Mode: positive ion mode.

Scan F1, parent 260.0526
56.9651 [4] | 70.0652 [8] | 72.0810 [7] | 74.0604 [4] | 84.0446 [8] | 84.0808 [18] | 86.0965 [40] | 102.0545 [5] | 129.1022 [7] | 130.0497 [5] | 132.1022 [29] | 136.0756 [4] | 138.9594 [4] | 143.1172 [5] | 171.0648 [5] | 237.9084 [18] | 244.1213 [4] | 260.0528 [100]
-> Composition C11H11NNaO5+; not identified further. This ion alone may not settle the call. tR 0.8 min.

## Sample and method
Source: Homo sapiens
Acquired on: Q Exactive
Preparation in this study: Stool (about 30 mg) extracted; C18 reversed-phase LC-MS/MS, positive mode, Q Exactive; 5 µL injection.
Material: feces
Clinical group: inflammatory bowel disease
Method: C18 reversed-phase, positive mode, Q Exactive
Data set: SEED - Hyperbaric
Tags: stool
